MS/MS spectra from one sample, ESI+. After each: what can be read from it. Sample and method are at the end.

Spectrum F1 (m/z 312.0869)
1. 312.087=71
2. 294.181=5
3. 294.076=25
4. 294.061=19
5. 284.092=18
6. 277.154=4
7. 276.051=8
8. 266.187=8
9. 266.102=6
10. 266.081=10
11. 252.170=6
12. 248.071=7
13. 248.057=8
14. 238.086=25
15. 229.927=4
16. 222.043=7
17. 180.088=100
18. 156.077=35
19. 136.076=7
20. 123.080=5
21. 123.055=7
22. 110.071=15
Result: The ion is C17H14NO5+. This ion alone may not settle the call. Retention 0.7 min.

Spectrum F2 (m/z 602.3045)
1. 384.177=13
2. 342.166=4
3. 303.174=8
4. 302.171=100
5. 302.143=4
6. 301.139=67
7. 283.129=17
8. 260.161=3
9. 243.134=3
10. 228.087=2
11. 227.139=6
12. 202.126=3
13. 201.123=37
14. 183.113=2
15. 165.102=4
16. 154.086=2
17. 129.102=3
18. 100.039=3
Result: Ranked ion formulas (unconfirmed): C29H45N3NaO9+ (score 0.21, explains 97%). Retention 2.7 min.

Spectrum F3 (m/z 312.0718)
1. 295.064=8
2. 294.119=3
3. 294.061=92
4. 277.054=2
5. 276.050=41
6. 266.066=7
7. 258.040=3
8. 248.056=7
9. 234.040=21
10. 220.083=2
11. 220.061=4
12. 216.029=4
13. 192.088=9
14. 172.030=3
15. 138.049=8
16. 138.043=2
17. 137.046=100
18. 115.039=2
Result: Ranked ion formulas (unconfirmed): C14H18NO3S2+ (score 0.15, explains 63%). Mass differences fit H2O to 294.061, 2 H2O to 276.050. Low-mass fragments fit 137.046 C5H5N4O+. Retention 1.0 min.

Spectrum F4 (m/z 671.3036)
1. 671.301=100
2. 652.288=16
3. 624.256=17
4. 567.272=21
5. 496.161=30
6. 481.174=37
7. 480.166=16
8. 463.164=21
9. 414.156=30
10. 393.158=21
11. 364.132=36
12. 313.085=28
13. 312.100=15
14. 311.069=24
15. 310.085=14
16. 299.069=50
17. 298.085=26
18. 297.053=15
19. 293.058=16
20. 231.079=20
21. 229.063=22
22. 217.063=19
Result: Unassigned. Retention 3.1 min.

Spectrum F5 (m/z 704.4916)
1. 443.250=16 <C20H35N4O7+>
2. 401.240=8 <C18H33N4O6+>
3. 390.280=6
4. 389.276=47 <C18H37N4O5+>
5. 375.260=4 <C17H35N4O5+>
6. 361.244=3
7. 283.129=2
8. 271.165=5 <C13H23N2O4+>
9. 257.149=4 <C12H21N2O4+>
10. 244.138=6
11. 243.134=100 <C11H19N2O4+>
12. 202.127=3
13. 201.123=56 <C9H17N2O3+>
14. 189.160=13 <C9H21N2O2+>
15. 183.113=4
16. 165.102=3
17. 144.102=3
18. 102.091=2
Result: Best ion formula, uncertain: C33H66N7O9+. (p = 0.68). Retention 3.3 min.
Chance of each structure for C33H62N6O9 [M+NH4]+: CCCCCCCC(=O)NCCCCCN(O)C(=O)CCC(=O)NCCCCCN(O)C(=O)CCC(=O)NCCCCCN(O)C(C)=O 19% | none of these 81%

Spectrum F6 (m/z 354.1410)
1. 167.076=4
2. 167.057=2
3. 166.072=100 <C6H8N5O+>
4. 152.057=24 <C5H6N5O+>
5. 111.044=10 <C6H7O2+>
Result: C14H20N5O6+; most likely C14H19N5O6 as [M+H]+. No structure assigned. Class: Purine nucleosides. (p = 0.84). Retention 2.2 min.

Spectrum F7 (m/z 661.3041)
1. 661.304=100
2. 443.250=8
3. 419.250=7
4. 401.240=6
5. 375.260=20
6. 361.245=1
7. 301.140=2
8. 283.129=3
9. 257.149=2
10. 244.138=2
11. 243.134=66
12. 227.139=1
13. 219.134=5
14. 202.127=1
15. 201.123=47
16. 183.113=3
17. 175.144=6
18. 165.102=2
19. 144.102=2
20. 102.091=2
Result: Unassigned. Retention 3.0 min.

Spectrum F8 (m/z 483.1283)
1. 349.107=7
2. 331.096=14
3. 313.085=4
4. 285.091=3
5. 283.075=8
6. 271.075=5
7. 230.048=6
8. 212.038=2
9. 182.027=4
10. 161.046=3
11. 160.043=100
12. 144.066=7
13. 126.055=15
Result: Ranked ion formulas (unconfirmed): C17H27N2O12S+ (score 0.17, explains 94%). Low-mass fragments fit 144.066 C6H10NO3+, 126.055 C6H8NO2+. Retention 0.8 min.

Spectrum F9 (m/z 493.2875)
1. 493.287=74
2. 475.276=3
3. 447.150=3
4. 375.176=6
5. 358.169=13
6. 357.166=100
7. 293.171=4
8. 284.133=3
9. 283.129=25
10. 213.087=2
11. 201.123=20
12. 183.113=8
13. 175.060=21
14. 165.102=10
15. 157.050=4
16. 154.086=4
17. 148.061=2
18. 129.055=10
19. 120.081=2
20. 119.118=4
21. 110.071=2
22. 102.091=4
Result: Low-mass fragments fit 165.102 C9H13N2O+, 129.055 C6H9O3+. Retention 1.7 min.

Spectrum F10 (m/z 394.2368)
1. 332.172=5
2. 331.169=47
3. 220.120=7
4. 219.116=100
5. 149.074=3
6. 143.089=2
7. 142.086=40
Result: Ranked ion formulas (unconfirmed): C17H36N3O5S+ (score 0.66, explains 86%); C25H32NO3+ (score 0.18, explains 67%). Top candidate: [M+H]+ of C17H35N3O5S. Assuming C17H36N3O5S+: fragments: 331.169 C15H27N2O4S+, 219.116 C9H19N2O2S+, 142.086 C7H12NO2+. Retention 3.4 min.

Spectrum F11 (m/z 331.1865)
1. 331.186=2 <C15H27N2O6+ precursor>
2. 242.158=10
3. 241.155=100 <C12H21N2O3+ loss of C3H6O3>
4. 200.147=5
5. 199.144=60 <C10H19N2O2+>
6. 186.112=3
7. 182.118=12 <C10H16NO2+>
8. 173.129=2
9. 145.134=3
10. 128.107=23 <C7H14NO+>
11. 116.071=4 <C5H10NO2+>
12. 114.091=2
13. 114.055=3
Result: C15H27N2O6+; most likely C15H26N2O6 as [M+H]+. No structure assigned. (p = 0.73). Retention 2.4 min.

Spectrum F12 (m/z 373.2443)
1. 329.190=12
2. 328.187=100 <C15H26N3O5+ loss of C2H7N>
3. 287.180=7
4. 286.176=76 <C13H24N3O4+ loss of C4H9NO>
5. 282.181=14 <C14H24N3O3+ loss of C3H9NO2>
6. 269.150=11 <C13H21N2O4+>
7. 268.166=5 <C13H22N3O3+>
8. 255.170=2
9. 240.171=2
10. 227.139=3
11. 223.144=8 <C12H19N2O2+>
12. 197.128=4 <C10H17N2O2+>
13. 148.060=6 <C5H10NO4+>
14. 130.050=3
Result: Best ion formula, uncertain: C17H33N4O5+. This ion alone may not settle the call. (p = 0.68). Retention 1.7 min.

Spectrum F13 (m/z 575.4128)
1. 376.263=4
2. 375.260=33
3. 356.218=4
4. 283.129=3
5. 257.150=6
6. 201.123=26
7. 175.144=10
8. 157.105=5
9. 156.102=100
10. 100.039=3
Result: Low-mass fragments fit 156.102 C8H14NO2+. Retention 3.5 min.

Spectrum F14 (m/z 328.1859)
1. 328.187=35 <C15H26N3O5+ precursor>
2. 310.176=2
3. 292.060=4
4. 287.180=7
5. 286.176=100 <C13H24N3O4+ loss of C2H2O>
6. 283.176=3
7. 282.181=13 <C14H24N3O3+ loss of CH2O2>
8. 269.150=12 <C13H21N2O4+ loss of C2H5NO>
9. 268.166=6 <C13H22N3O3+ loss of C2H4O2>
10. 266.081=2
11. 264.873=3
12. 264.066=2
13. 244.166=2
14. 240.171=4 <C12H22N3O2+ loss of C3H4O3>
15. 227.139=8 <C11H19N2O3+>
16. 225.160=3
17. 223.144=14 <C12H19N2O2+>
18. 179.081=2
19. 133.086=3
20. 116.071=3
21. 112.076=9 <C6H10NO+>
Result: C15H26N3O5+; most likely C15H25N3O5 as [M+H]+. No structure assigned. (p = 0.72). Retention 1.6 min.

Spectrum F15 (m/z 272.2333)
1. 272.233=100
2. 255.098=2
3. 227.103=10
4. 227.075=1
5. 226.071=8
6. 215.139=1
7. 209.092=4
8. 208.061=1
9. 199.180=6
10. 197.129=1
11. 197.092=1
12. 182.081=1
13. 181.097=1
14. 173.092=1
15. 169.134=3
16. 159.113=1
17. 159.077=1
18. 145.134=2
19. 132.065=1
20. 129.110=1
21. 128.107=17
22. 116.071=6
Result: Low-mass fragments fit 169.134 C9H17N2O+, 145.134 C7H17N2O+, 128.107 C7H14NO+, 116.071 C5H10NO2+. Retention 0.6 min.

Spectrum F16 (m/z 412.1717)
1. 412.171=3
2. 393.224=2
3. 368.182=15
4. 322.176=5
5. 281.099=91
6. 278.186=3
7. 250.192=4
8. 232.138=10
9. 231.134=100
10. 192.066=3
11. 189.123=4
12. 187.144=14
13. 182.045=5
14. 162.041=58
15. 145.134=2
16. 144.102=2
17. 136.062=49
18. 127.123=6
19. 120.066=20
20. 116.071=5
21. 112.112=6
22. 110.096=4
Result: Best ion formula, uncertain: C18H26N3O8+. This ion alone may not settle the call. Retention 1.8 min.

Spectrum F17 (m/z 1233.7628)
1. 457.265=2
2. 444.253=2
3. 443.250=30
4. 401.240=7
5. 376.263=4
6. 375.260=65 <C17H35N4O5+>
7. 361.244=4
8. 283.129=3
9. 257.149=4
10. 244.138=5
11. 243.134=100 <C11H19N2O4+>
12. 201.123=44 <C9H17N2O3+>
13. 183.113=3
14. 175.144=9 <C8H19N2O2+>
15. 165.102=2
Result: Best ion formula, uncertain: C56H105N12O18+. This ion alone may not settle the call. (p = 0.73). Retention 3.1 min.

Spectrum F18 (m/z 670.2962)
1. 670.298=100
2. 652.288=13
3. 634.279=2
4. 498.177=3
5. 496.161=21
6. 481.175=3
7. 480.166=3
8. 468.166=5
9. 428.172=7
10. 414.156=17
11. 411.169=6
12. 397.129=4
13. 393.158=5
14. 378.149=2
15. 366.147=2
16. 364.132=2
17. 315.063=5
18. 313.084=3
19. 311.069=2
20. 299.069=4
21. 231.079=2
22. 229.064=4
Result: Ranked ion formulas (unconfirmed): C34H44N3O11+ (score 0.15, explains 93%). Retention 3.2 min.

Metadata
Organism or sample type: Mucilaginibacter sp. YR332
Mass spectrometer: Q Exactive
Sample metadata: method: C18 reverse phase, positive mode, Q Exactive; medium: R2A; material: culture supernatant; extract: methanol-water (1:1); strain: Mucilaginibacter sp. YR332
Dataset: Populus trees 153 microbial isolates
